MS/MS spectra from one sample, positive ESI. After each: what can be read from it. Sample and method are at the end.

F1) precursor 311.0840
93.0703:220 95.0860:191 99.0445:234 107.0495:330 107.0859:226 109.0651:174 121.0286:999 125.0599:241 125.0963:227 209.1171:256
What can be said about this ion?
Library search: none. Ranked ion formulas (unconfirmed): C18H16O3P+ (90% of fragment height); C19H16ClO2+ (90% of fragment height). Top candidate: [M+H]+ of C18H15O3P. Under C18H16O3P+: assigned ions: 107.0859 C8H11+, 93.0703 C7H9+. Retention 209 s.

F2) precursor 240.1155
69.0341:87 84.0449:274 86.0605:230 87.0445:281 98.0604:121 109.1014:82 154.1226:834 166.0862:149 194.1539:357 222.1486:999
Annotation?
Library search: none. Formula: undetermined. Small ions: 109.1014 C8H13+, 86.0605 C4H8NO+, 84.0449 C4H6NO+, 69.0341 C4H5O+. Retention 230 s.

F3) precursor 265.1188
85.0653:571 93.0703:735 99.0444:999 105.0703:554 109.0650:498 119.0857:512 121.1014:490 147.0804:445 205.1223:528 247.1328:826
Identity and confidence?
Likely Phenylacetylglutamine, NC(=O)CCC(NC(=O)Cc1ccccc1)C(=O)O (C13H16N2O4, [M+H]+). Class: Carboxylic acids and derivatives. This scan alone may not settle the call. Confidence 0.75. Retention 186 s.
Possible structures for C13H16N2O4 [M+H]+ (probability): Phenylacetylglutamine, NC(=O)CCC(NC(=O)Cc1ccccc1)C(=O)O: 0.75 | other: 0.25
Assigned peaks: m/z 85.0653 C5H9O+ (C8H8N2O3 lost) | m/z 93.0703 C7H9+ (*Cc1ccccc1) | m/z 99.0444 C5H7O2+ (C8H10N2O2 lost) | m/z 105.0703 C8H9+ (C5H8N2O4 lost) | m/z 109.0650 C7H9O+ (C6H8N2O3 lost) | m/z 119.0857 C9H11+ (C4H6N2O4 lost) | m/z 147.0804 C10H11O+ (C3H6N2O3 lost)

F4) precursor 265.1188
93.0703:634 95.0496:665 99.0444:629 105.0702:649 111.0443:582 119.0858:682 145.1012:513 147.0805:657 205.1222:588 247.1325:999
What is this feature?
Ion formula C13H17N2O4+; adduct and structure open. Confidence 0.93. Retention 222 s.
Assigned peaks: m/z 93.0703 C7H9+ (C6H8N2O4 lost) | m/z 95.0496 C6H7O+ (C7H10N2O3 lost) | m/z 99.0444 C5H7O2+ (C8H10N2O2 lost) | m/z 105.0702 C8H9+ (C5H8N2O4 lost) | m/z 111.0443 C6H7O2+ (C7H10N2O2 lost) | m/z 119.0858 C9H11+ (C4H6N2O4 lost) | m/z 145.1012 C11H13+ (C2H4N2O4 lost) | m/z 147.0805 C10H11O+ (C3H6N2O3 lost)

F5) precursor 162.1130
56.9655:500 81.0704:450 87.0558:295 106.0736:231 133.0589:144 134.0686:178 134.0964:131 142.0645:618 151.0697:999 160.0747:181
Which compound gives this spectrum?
Best ion formula, uncertain: C7H16NO3+. Much of the strong signal is not assigned to this ion. Retention 195 s.

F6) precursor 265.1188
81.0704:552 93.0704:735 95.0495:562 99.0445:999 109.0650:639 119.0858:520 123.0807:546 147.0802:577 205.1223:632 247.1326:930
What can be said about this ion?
Likely Phenylacetylglutamine, NC(=O)CCC(NC(=O)Cc1ccccc1)C(=O)O (C13H16N2O4, [M+H]+). Class: Carboxylic acids and derivatives. This scan alone may not settle the call. Confidence 0.74. Retention 155 s.
Possible structures for C13H16N2O4 [M+H]+ (probability): Phenylacetylglutamine, NC(=O)CCC(NC(=O)Cc1ccccc1)C(=O)O: 0.74 | other: 0.26
Assigned peaks: m/z 81.0704 C6H9+ (C7H8N2O4 lost) | m/z 93.0704 C7H9+ (*Cc1ccccc1) | m/z 95.0495 C6H7O+ (C7H10N2O3 lost) | m/z 99.0445 C5H7O2+ (C8H10N2O2 lost) | m/z 109.0650 C7H9O+ (C6H8N2O3 lost) | m/z 119.0858 C9H11+ (C4H6N2O4 lost) | m/z 123.0807 C8H11O+ (C5H6N2O3 lost) | m/z 147.0802 C10H11O+ (C3H6N2O3 lost)

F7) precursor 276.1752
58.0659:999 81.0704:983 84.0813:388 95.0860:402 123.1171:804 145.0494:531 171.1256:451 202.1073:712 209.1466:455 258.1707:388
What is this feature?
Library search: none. Ranked ion formulas (unconfirmed): C20H22N+ (43% of fragment height). Top candidate: [M+H]+ of C20H21N. Under C20H22N+: assigned ions: 123.1171 C9H15+, 95.0860 C7H11+, 84.0813 C5H10N+, 81.0704 C6H9+, 58.0659 C3H8N+. Retention 175 s.

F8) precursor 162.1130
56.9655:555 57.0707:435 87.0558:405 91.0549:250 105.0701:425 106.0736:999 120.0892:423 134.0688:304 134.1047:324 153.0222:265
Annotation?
Best ion formula, uncertain: C7H16NO3+. Much of the strong signal is not assigned to this ion. Retention 234 s.

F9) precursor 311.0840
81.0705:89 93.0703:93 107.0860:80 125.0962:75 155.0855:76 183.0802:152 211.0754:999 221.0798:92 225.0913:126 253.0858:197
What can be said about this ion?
Likely metal adduct ion. Confidence 0.51. Retention 146 s.

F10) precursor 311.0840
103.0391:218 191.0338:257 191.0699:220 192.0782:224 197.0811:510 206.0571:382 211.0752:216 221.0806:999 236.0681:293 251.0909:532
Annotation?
Likely calcium adduct ion: CaC16H17NO3+. This scan alone may not settle the call. Confidence 0.72. Retention 121 s.

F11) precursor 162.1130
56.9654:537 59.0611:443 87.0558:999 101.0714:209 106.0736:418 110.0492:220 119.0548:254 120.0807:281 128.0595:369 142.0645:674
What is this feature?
Ion formula C7H16NO3+; adduct and structure open. This scan alone may not settle the call. Much of the strong signal is not assigned to this ion. Retention 157 s.

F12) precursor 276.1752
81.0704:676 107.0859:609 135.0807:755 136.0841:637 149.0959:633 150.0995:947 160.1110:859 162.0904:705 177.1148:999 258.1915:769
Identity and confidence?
Best ion formula, uncertain: C20H22N+. The call may need more than this one scan. Retention 228 s.

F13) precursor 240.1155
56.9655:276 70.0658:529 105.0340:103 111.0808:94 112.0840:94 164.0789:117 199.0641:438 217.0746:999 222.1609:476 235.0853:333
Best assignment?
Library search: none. Formula: undetermined. Small ions: 70.0658 C4H8N+. Retention 175 s.

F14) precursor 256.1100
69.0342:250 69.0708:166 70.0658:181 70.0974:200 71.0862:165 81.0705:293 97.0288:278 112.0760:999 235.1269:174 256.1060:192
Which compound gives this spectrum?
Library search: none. Ranked ion formulas (unconfirmed): C13H19ClNO2+ (73% of fragment height); C14H14N3O2+ (73% of fragment height). Small ions: 81.0705 C6H9+, 71.0862 C5H11+, 70.0658 C4H8N+, 69.0708 C5H9+, 69.0342 C4H5O+. Retention 240 s.

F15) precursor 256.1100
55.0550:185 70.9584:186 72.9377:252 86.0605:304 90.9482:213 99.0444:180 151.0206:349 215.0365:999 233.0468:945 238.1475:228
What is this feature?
Likely iron adduct ion: FeC10H25O2Na+. Confidence 0.64. Retention 174 s.

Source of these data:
Source given for the study: chemicals
Mass spectrometer: Q Exactive Plus
Run details: time: 10080 min; setting: Metal surface; dose: 1 uM; material: carnitine
Project: Swabbing Project Massive Documents data
MassIVE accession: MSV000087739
